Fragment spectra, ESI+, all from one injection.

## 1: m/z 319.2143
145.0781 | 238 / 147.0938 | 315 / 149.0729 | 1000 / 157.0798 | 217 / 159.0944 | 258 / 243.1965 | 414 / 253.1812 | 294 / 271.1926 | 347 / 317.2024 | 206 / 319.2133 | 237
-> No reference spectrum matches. No formula scored well. Retention time: 302 s.

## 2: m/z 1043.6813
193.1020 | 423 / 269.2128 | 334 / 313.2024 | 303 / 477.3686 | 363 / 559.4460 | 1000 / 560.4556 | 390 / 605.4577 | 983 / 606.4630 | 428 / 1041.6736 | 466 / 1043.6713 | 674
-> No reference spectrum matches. No formula scored well. Retention time: 385 s.

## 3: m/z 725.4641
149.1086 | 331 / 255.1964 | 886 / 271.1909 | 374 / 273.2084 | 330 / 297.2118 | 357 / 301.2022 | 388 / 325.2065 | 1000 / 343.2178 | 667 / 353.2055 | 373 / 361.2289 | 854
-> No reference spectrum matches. No formula scored well. Retention time: 398 s.

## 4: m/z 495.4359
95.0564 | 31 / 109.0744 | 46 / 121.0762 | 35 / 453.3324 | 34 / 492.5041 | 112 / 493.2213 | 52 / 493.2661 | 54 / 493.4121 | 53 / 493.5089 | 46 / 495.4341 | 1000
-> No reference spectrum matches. No formula scored well. Small ions: 121.0762 C7H9N2+. Retention time: 434 s.

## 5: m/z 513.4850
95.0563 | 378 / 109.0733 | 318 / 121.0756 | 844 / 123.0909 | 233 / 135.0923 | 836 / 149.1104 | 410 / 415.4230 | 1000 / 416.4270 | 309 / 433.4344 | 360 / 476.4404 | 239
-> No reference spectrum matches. No formula scored well. Small ions: 121.0756 C7H9N2+. Retention time: 443 s.

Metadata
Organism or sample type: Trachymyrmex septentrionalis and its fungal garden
MS platform: impact HD
Material: fungus garden
Latitude and longitude as deposited: 39.78 N, 74.63 W
Extract: dichloromethane:methanol 2:1
Title: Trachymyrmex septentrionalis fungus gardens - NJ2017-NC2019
